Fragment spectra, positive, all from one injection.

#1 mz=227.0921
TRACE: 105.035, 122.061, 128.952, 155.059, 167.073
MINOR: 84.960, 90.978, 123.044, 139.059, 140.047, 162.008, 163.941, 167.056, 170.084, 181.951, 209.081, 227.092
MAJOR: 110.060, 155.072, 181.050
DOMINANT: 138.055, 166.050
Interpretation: Ion formula probably C11H15O5+. Much of the strong signal is not assigned to this ion. It comes off at 111 s.

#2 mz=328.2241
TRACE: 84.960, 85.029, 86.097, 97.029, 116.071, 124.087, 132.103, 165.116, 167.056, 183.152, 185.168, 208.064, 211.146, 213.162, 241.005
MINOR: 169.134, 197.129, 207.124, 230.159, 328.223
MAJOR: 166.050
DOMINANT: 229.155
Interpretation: [M+H]+ of C16H29N3O4; a weak lead is Diprotin B, CC(C)CC(NC(=O)C1CCCN1C(=O)C(N)C(C)C)C(=O)O or something close to it. It comes off at 111 s.
Peak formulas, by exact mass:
- 86.097 = C5H12N+
- 116.071 = C5H10NO2+
- 124.087 = C6H10N3+
- 166.050 = C8H8NO3+
- 169.134 = C9H17N2O+
- 197.129 = C10H17N2O2+
- 207.124 = C12H17NO2+•
- 229.155 = C11H21N2O3+ (C5H9NO lost)
- 328.223 = C16H30N3O4+ (precursor)
Candidates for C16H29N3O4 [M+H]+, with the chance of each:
- CCC(C)C(NC(=O)C1CCCN1C(=O)C(N)C(C)C)C(=O)O (26%)
- Diprotin B, CC(C)CC(NC(=O)C1CCCN1C(=O)C(N)C(C)C)C(=O)O (24%)
- something else (50%)

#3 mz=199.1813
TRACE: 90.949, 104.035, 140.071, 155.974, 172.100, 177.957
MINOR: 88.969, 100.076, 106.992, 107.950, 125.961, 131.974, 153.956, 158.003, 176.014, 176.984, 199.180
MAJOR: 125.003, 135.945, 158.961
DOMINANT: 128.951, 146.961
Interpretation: Ion formula probably C11H23N2O+. The call may need more than this one scan. Much of the strong signal is not assigned to this ion. It comes off at 112 s.

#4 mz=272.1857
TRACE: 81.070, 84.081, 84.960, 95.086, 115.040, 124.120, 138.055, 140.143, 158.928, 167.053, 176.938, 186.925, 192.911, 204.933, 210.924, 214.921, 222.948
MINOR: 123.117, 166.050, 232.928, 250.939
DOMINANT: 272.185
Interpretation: Ion formula probably C14H26NO4+. It comes off at 112 s.

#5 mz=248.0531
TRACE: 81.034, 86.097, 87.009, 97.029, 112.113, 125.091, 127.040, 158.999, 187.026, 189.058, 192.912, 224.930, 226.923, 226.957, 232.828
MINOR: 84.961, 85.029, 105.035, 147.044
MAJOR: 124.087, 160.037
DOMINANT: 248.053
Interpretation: Ion C10H11NNaO5+, likely [M+Na]+ of C10H11NO5; structure open. Another ion of the same compound would help confirm this. It comes off at 112 s.
Peak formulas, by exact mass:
- 81.034 = C5H5O+
- 85.029 = C4H5O2+
- 87.009 = C3H3O3+
- 97.029 = C5H5O2+
- 105.035 = C7H5O+
- 127.040 = C6H7O3+
- 147.044 = C9H7O2+
- 160.037 = C7H7NNaO2+ (C3H4O3 lost)
- 248.053 = C10H11NNaO5+ (precursor)

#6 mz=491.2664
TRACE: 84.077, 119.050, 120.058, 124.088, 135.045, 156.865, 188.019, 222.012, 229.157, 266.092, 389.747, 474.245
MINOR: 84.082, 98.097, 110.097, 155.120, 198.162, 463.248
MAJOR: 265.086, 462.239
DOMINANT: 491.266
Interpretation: Ion C28H35N4O4+, likely [M+H]+ of C28H34N4O4; structure open. It comes off at 112 s.
Peak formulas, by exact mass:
- 84.082 = C5H10N+
- 98.097 = C6H12N+
- 110.097 = C7H12N+
- 119.050 = C8H7O+
- 124.088 = C6H10N3+
- 135.045 = C8H7O2+
- 229.157 = C14H19N3+•
- 265.086 = C17H13O3+
- 462.239 = C27H32N3O4+ (CH3N lost)
- 463.248 = C27H33N3O4+•
- 491.266 = C28H35N4O4+ (precursor)

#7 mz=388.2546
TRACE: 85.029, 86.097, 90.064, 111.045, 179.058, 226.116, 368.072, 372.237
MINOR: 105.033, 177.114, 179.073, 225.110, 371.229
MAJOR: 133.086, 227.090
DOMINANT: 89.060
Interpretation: [M+NH4]+ of C16H34O9, probably Octaethylene glycol, OCCOCCOCCOCCOCCOCCOCCOCCO. Class: Organooxygen compounds. It comes off at 113 s.
Peak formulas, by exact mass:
- 89.060 = C4H9O2+
- 105.033 = C7H5O+
- 133.086 = C6H13O3+
- 177.114 = C11H15NO+•
- 371.229 = C16H35O9+ (NH3 lost)
Candidates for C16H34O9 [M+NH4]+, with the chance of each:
- Octaethylene glycol, OCCOCCOCCOCCOCCOCCOCCOCCO (75%)
- something else (25%)

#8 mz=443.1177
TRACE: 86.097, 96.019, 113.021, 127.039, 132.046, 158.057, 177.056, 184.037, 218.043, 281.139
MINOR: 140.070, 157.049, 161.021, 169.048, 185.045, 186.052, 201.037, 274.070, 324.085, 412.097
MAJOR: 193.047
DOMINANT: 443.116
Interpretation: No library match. No confident formula. Small ions: 96.019 C3H2N3O+, 86.097 C5H12N+. Possible markers: 86.097 (leucine or isoleucine immonium). It comes off at 114 s.

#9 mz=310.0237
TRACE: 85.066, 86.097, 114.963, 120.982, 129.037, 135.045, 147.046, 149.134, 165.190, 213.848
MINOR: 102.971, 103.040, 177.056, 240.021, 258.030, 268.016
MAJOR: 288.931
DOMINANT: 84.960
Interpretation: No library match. No confident formula. Small ions: 103.040 C4H7O3+, 86.097 C5H12N+, 85.066 C5H9O+. It comes off at 114 s.

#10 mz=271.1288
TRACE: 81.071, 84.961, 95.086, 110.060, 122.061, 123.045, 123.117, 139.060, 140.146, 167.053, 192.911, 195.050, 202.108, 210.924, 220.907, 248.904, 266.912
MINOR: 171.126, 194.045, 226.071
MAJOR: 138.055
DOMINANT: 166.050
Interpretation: Ion formula probably C12H19N2O5+. It comes off at 115 s.
Peak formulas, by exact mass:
- 81.071 = C6H9+
- 110.060 = C6H8NO+
- 123.117 = C9H15+
- 138.055 = C7H8NO2+
- 166.050 = C8H8NO3+
- 194.045 = C9H8NO4+ (C3H11NO lost)
- 202.108 = C9H16NO4+ (C3H3NO lost)
- 226.071 = C10H12NO5+ (C2H7N lost)

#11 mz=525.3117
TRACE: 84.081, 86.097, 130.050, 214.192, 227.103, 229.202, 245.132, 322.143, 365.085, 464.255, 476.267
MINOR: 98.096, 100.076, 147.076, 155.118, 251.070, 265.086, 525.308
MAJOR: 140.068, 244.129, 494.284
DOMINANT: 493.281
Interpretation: Ion C29H41N4O5+, likely [M+H]+ of C29H40N4O5; structure open. A better scan would help confirm this. It comes off at 115 s.
Peak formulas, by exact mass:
- 84.081 = C5H10N+
- 86.097 = C5H12N+
- 98.096 = C6H12N+
- 100.076 = C5H10NO+
- 130.050 = C5H8NO3+
- 147.076 = C5H11N2O3+
- 155.118 = C8H15N2O+
- 214.192 = C11H24N3O+
- 227.103 = C10H15N2O4+
- 229.202 = C11H25N4O+
- 244.129 = C10H18N3O4+
- 251.070 = C16H11O3+
- 265.086 = C17H13O3+
- 322.143 = C20H20NO3+
- 464.255 = C27H34N3O4+ (C2H7NO lost)
- 493.281 = C28H37N4O4+ (CH4O lost)
- 525.308 = C29H41N4O5+ (precursor)
Candidates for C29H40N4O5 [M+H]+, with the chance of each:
- COc1cc(C=CC(=O)N(CCCNCCCCNCCCN)C(=O)C=Cc2ccc(O)cc2)ccc1O (13%)
- COc1cc(C=CC(=O)N2CCCCNCCCNC(c3ccc(O)cc3)CC(=O)NCCC2)ccc1O (in silico) (7%)
- something else (80%)

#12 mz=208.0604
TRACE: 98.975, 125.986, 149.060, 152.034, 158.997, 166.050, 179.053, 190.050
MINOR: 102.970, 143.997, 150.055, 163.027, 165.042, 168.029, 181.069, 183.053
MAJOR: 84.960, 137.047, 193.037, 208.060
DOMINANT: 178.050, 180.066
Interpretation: Reads as calcium adduct ion (CaC4H14N3O4+). It comes off at 115 s.

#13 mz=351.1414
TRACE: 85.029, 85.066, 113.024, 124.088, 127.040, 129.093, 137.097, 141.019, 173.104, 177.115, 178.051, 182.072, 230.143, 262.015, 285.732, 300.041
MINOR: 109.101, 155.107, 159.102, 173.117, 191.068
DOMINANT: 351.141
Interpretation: Ion formula probably C16H24NaO7+. It comes off at 117 s.
Peak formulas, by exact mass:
- 85.029 = C4H5O2+
- 85.066 = C5H9O+
- 109.101 = C8H13+
- 113.024 = C5H5O3+
- 127.040 = C6H7O3+
- 141.019 = C6H5O4+
- 155.107 = C9H15O2+
- 159.102 = C8H15O3+
- 173.117 = C9H17O3+
- 191.068 = C9H12NaO3+
- 351.141 = C16H24NaO7+ (precursor)

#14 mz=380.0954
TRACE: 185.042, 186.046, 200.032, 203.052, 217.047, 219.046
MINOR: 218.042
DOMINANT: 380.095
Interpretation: Likely HMBOA + O-Hex, COc1ccc2c(c1)OC(OC1OC(CO)C(O)C(O)C1O)C(=O)N2 or a close isomer (C15H19NO9, [M+Na]+). It comes off at 117 s.
Peak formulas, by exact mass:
- 185.042 = C6H10NaO5+
- 200.032 = C9H7NNaO3+
- 218.042 = C9H9NNaO4+
- 380.095 = C15H19NNaO9+ (precursor)
Candidates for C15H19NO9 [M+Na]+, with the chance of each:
- HMBOA + O-Hex, COc1ccc2c(c1)OC(OC1OC(CO)C(O)C(O)C1O)C(=O)N2 (70%)
- cyclo-dopa 5-O-glucoside, O=C(O)C1Cc2cc(OC3OC(CO)C(O)C(O)C3O)c(O)cc2N1 (8%)
- O=C1Nc2ccc(CO)cc2OC1OC1OC(CO)C(O)C(O)C1O (3%)
- something else (19%)

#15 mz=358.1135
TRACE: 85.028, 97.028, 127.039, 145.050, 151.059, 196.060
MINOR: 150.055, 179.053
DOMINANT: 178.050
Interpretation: Likely HMBOA + O-Hex, COc1ccc2c(c1)OC(OC1OC(CO)C(O)C(O)C1O)C(=O)N2 or a close isomer (C15H19NO9, [M+H]+). It comes off at 117 s.
Peak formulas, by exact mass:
- 150.055 = C8H8NO2+
- 178.050 = C9H8NO3+
- 196.060 = C9H10NO4+
Candidates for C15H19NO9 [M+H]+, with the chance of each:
- HMBOA + O-Hex, COc1ccc2c(c1)OC(OC1OC(CO)C(O)C(O)C1O)C(=O)N2 (75%)
- COc1ccc2c(c1)OC(C1OC(CO)C(O)C(O)C1O)C(=O)N2O (3%)
- something else (22%)

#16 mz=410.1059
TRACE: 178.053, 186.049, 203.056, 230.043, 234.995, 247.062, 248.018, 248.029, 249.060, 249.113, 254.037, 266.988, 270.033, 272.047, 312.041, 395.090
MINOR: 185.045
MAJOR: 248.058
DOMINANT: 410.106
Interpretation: The ion is C16H21NNaO10+. Possibly formed in the source. It comes off at 118 s.

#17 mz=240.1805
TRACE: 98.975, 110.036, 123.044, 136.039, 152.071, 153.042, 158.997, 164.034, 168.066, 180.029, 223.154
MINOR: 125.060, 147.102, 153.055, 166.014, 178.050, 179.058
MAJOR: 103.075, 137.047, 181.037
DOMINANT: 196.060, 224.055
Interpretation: The ion is C10H26NO5+. Much of the strong signal is not assigned to this ion. It comes off at 118 s.

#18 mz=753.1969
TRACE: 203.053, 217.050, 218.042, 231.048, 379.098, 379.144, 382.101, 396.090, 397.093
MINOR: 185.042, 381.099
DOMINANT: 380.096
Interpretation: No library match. Formula candidates: C35H38NaO17+ (100% of fragment height). It comes off at 119 s.

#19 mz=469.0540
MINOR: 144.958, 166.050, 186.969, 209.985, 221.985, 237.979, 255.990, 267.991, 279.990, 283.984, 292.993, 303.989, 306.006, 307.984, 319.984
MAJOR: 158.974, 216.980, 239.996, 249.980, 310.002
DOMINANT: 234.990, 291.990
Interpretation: Likely metal adduct ion. It comes off at 119 s.

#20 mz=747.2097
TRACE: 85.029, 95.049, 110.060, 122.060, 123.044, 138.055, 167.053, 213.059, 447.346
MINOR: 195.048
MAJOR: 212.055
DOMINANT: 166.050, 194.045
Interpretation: Ion formula probably C30H39N2O20+. Class: Organooxygen compounds. It comes off at 120 s.
Peak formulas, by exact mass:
- 110.060 = C6H8NO+
- 138.055 = C7H8NO2+
- 166.050 = C8H8NO3+
- 194.045 = C9H8NO4+
- 212.055 = C9H10NO5+
Candidates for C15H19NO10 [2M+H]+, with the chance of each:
- DIMBOA + O-Hex, COc1ccc2c(c1)OC(OC1OC(CO)C(O)C(O)C1O)C(=O)N2O (30%)
- something else (70%)

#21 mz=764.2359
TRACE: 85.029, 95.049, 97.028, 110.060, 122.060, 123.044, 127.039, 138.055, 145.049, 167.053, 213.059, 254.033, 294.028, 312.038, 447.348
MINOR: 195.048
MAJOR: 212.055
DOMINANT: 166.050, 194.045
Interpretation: Ion formula probably C30H42N3O20+. Another ion of the same compound would help confirm this. It comes off at 121 s.
Peak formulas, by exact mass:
- 85.029 = C4H5O2+
- 138.055 = C7H8NO2+
- 166.050 = C8H8NO3+
- 194.045 = C9H8NO4+
- 212.055 = C9H10NO5+

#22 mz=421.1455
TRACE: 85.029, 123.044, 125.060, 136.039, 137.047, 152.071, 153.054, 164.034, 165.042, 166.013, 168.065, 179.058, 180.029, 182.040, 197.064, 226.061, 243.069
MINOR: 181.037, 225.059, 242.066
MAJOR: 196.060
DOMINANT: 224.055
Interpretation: Likely COc1ccc2c(c1OC)OC(OC1OC(CO)C(O)C(O)C1O)C(=O)N2O or a close isomer (C16H21NO11, [M+NH4]+). Class: Organooxygen compounds. It comes off at 121 s.
Peak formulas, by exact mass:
- 153.054 = C8H9O3+
- 181.037 = C8H7NO4+•
- 196.060 = C9H10NO4+
- 224.055 = C10H10NO5+
- 242.066 = C10H12NO6+
Candidates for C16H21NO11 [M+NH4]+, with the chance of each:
- COc1ccc2c(c1OC)OC(OC1OC(CO)C(O)C(O)C1O)C(=O)N2O (72%)
- something else (28%)

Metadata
Source: Zea mays
Instrument: Q-Exactive
Preparation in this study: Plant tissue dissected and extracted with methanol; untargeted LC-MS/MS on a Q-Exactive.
Material: corn plant tissue
Extract: methanol
Treatment: untreated control
Data set: Corn-Bacillus Interaction V
